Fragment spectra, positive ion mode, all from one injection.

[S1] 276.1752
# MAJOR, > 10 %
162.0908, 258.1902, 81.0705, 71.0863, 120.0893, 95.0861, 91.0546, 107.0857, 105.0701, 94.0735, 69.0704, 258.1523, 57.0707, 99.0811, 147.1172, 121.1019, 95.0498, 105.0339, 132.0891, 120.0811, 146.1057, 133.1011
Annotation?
Tentative composition C20H22N+. A better scan would help confirm this. RT = 5.9 min

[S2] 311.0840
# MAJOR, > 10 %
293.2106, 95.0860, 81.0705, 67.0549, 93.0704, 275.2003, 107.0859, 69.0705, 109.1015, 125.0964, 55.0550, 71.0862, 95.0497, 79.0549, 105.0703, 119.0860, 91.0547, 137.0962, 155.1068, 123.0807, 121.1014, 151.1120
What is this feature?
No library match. Formula: undetermined. By mass alone: 119.0860 C9H11+, 109.1015 C8H13+, 107.0859 C8H11+, 105.0703 C8H9+, 95.0860 C7H11+, 93.0704 C7H9+, 91.0547 C7H7+, 81.0705 C6H9+, 79.0549 C6H7+, 71.0862 C5H11+, 69.0705 C5H9+, 67.0549 C5H7+, 55.0550 C4H7+. Commonly read as 91.0547 (benzyl or tropylium), though other structures fit. RT = 5.9 min

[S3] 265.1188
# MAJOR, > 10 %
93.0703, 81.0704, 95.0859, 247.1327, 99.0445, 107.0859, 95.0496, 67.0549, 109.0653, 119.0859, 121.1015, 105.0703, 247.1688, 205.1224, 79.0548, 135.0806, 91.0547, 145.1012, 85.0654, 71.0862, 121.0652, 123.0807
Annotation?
Tentative composition C13H17N2O4+. A better scan would help confirm this. (p = 0.85). RT = 5.9 min.
Peaks:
  145.1012 C11H13+
  135.0806 C9H11O+
  123.0807 C8H11O+
  121.1015 C9H13+
  121.0652 C8H9O+
  119.0859 C9H11+
  109.0653 C7H9O+
  107.0859 C8H11+
  105.0703 C8H9+
  99.0445 C5H7O2+
  95.0859 C7H11+
  95.0496 C6H7O+
  93.0703 C7H9+
  91.0547 C7H7+
  85.0654 C5H9O+
  81.0704 C6H9+
  79.0548 C6H7+
  71.0862 C5H11+
  67.0549 C5H7+
Candidates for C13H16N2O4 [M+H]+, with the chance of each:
  Phenylacetylglutamine, NC(=O)CCC(NC(=O)Cc1ccccc1)C(=O)O: 0.18
  none of these: 0.82

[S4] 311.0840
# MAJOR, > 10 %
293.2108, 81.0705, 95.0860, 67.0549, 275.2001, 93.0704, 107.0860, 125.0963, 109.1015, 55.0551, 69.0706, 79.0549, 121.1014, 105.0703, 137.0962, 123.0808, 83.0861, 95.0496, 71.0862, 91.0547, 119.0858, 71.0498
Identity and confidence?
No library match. Formula: undetermined. By mass alone: 119.0858 C9H11+, 109.1015 C8H13+, 107.0860 C8H11+, 105.0703 C8H9+, 95.0860 C7H11+, 93.0704 C7H9+, 91.0547 C7H7+, 83.0861 C6H11+, 81.0705 C6H9+, 79.0549 C6H7+, 71.0862 C5H11+, 71.0498 C4H7O+, 69.0706 C5H9+, 67.0549 C5H7+, 55.0551 C4H7+. Commonly read as 91.0547 (benzyl or tropylium), though other structures fit. RT = 5.9 min

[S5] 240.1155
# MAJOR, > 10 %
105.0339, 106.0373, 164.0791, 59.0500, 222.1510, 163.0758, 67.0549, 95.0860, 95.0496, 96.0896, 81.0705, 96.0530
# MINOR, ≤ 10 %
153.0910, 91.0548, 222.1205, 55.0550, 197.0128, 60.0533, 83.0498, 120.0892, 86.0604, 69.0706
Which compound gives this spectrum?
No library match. Formula: undetermined. By mass alone: 95.0860 C7H11+, 91.0548 C7H7+, 86.0604 C4H8NO+, 83.0498 C5H7O+, 81.0705 C6H9+, 69.0706 C5H9+, 67.0549 C5H7+, 59.0500 C3H7O+, 55.0550 C4H7+. RT = 5.9 min

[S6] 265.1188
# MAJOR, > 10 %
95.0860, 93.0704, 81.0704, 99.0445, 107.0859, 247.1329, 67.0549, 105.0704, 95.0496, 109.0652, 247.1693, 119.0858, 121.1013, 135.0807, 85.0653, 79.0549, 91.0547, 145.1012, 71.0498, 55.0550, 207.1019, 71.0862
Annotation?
Tentative composition C13H17N2O4+. A better scan would help confirm this. (p = 0.85). RT = 5.9 min.
Peaks:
  207.1019 C12H15O3+
  145.1012 C11H13+
  135.0807 C9H11O+
  121.1013 C9H13+
  119.0858 C9H11+
  109.0652 C7H9O+
  107.0859 C8H11+
  105.0704 C8H9+
  99.0445 C5H7O2+
  95.0860 C7H11+
  95.0496 C6H7O+
  93.0704 C7H9+
  91.0547 C7H7+
  85.0653 C5H9O+
  81.0704 C6H9+
  79.0549 C6H7+
  71.0862 C5H11+
  71.0498 C4H7O+
  67.0549 C5H7+
  55.0550 C4H7+
Candidates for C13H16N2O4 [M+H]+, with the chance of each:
  Phenylacetylglutamine, NC(=O)CCC(NC(=O)Cc1ccccc1)C(=O)O: 0.18
  none of these: 0.82

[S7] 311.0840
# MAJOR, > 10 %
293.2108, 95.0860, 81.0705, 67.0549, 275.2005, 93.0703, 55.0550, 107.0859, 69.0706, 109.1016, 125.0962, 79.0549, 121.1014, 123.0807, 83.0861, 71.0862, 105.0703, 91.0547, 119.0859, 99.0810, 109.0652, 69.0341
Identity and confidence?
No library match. Formula: undetermined. By mass alone: 119.0859 C9H11+, 109.1016 C8H13+, 107.0859 C8H11+, 105.0703 C8H9+, 95.0860 C7H11+, 93.0703 C7H9+, 91.0547 C7H7+, 83.0861 C6H11+, 81.0705 C6H9+, 79.0549 C6H7+, 71.0862 C5H11+, 69.0706 C5H9+, 69.0341 C4H5O+, 67.0549 C5H7+, 55.0550 C4H7+. Commonly read as 91.0547 (benzyl or tropylium), though other structures fit. RT = 5.9 min

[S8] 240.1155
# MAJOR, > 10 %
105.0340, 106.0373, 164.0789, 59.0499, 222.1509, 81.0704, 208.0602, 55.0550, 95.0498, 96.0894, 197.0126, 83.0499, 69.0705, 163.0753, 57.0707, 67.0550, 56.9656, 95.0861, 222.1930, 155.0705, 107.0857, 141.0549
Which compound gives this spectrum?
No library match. Formula: undetermined. By mass alone: 107.0857 C8H11+, 95.0861 C7H11+, 95.0498 C6H7O+, 83.0499 C5H7O+, 81.0704 C6H9+, 69.0705 C5H9+, 67.0550 C5H7+, 59.0499 C3H7O+, 57.0707 C4H9+, 55.0550 C4H7+. RT = 6.0 min

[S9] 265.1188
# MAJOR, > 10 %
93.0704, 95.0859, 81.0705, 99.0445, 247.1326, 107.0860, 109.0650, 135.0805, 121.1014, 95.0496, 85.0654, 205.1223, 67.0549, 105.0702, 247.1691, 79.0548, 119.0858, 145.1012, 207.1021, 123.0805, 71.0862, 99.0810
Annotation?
Tentative composition C13H17N2O4+. A better scan would help confirm this. (p = 0.85). RT = 6.0 min.
Peaks:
  207.1021 C12H15O3+
  145.1012 C11H13+
  135.0805 C9H11O+
  123.0805 C8H11O+
  121.1014 C9H13+
  119.0858 C9H11+
  109.0650 C7H9O+
  107.0860 C8H11+
  105.0702 C8H9+
  99.0810 C6H11O+
  99.0445 C5H7O2+
  95.0859 C7H11+
  95.0496 C6H7O+
  93.0704 C7H9+
  85.0654 C5H9O+
  81.0705 C6H9+
  79.0548 C6H7+
  71.0862 C5H11+
  67.0549 C5H7+
Candidates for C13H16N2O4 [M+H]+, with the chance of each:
  Phenylacetylglutamine, NC(=O)CCC(NC(=O)Cc1ccccc1)C(=O)O: 0.18
  none of these: 0.82

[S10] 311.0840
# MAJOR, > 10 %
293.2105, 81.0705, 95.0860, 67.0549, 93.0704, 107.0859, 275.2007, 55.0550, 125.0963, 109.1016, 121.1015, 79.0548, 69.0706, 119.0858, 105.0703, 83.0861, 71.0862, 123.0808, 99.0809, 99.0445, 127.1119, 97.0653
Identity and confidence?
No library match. Formula: undetermined. By mass alone: 119.0858 C9H11+, 109.1016 C8H13+, 107.0859 C8H11+, 105.0703 C8H9+, 95.0860 C7H11+, 93.0704 C7H9+, 83.0861 C6H11+, 81.0705 C6H9+, 79.0548 C6H7+, 71.0862 C5H11+, 69.0706 C5H9+, 67.0549 C5H7+, 55.0550 C4H7+. RT = 6.0 min

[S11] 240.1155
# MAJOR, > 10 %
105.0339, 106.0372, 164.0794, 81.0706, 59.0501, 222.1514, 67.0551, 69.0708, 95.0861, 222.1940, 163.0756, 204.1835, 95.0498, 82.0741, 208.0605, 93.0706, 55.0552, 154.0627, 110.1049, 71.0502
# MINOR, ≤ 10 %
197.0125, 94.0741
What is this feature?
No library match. Formula: undetermined. By mass alone: 95.0861 C7H11+, 95.0498 C6H7O+, 93.0706 C7H9+, 81.0706 C6H9+, 71.0502 C4H7O+, 69.0708 C5H9+, 67.0551 C5H7+, 59.0501 C3H7O+, 55.0552 C4H7+. RT = 6.0 min

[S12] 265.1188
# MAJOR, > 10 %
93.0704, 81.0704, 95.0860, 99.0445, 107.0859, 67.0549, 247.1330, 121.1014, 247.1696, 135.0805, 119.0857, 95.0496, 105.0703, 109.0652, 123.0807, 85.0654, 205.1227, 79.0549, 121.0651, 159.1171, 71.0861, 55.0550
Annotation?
Tentative composition C13H17N2O4+. A better scan would help confirm this. (p = 0.85). RT = 6.0 min.
Peaks:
  159.1171 C12H15+
  135.0805 C9H11O+
  123.0807 C8H11O+
  121.1014 C9H13+
  121.0651 C8H9O+
  119.0857 C9H11+
  109.0652 C7H9O+
  107.0859 C8H11+
  105.0703 C8H9+
  99.0445 C5H7O2+
  95.0860 C7H11+
  95.0496 C6H7O+
  93.0704 C7H9+
  85.0654 C5H9O+
  81.0704 C6H9+
  79.0549 C6H7+
  71.0861 C5H11+
  67.0549 C5H7+
  55.0550 C4H7+
Candidates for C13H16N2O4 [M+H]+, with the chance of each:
  Phenylacetylglutamine, NC(=O)CCC(NC(=O)Cc1ccccc1)C(=O)O: 0.18
  none of these: 0.82

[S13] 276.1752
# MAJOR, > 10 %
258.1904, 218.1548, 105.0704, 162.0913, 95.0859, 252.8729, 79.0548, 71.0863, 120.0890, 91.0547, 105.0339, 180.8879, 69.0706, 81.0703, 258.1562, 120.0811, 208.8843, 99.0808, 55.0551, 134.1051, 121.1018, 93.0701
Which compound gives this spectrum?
Tentative composition C20H22N+. A better scan would help confirm this. RT = 6.0 min

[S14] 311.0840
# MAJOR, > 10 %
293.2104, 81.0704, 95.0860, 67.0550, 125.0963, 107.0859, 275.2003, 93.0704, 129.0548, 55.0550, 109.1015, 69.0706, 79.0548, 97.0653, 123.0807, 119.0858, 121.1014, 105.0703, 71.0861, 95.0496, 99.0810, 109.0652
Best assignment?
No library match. Formula: undetermined. By mass alone: 119.0858 C9H11+, 109.1015 C8H13+, 107.0859 C8H11+, 105.0703 C8H9+, 95.0860 C7H11+, 93.0704 C7H9+, 81.0704 C6H9+, 79.0548 C6H7+, 71.0861 C5H11+, 69.0706 C5H9+, 67.0550 C5H7+, 55.0550 C4H7+. RT = 6.0 min

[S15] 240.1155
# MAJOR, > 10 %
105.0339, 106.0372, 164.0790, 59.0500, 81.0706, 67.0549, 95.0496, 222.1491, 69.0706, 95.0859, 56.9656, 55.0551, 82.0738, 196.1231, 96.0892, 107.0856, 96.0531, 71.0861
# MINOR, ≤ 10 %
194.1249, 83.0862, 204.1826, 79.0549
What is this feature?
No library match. Formula: undetermined. By mass alone: 107.0856 C8H11+, 95.0859 C7H11+, 83.0862 C6H11+, 81.0706 C6H9+, 79.0549 C6H7+, 71.0861 C5H11+, 69.0706 C5H9+, 67.0549 C5H7+, 59.0500 C3H7O+, 55.0551 C4H7+. RT = 6.0 min

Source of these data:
Source given for the study: chemicals
Instrument: Q Exactive Plus
Study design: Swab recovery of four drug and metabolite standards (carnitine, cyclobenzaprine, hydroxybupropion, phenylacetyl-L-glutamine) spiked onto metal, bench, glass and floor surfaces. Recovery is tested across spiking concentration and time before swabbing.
Time: 45 min
Setting: Metal surface
Dose: 0.0005 uM
Material: hydroxybupropion
Dataset: Swabbing Project Massive Documents data
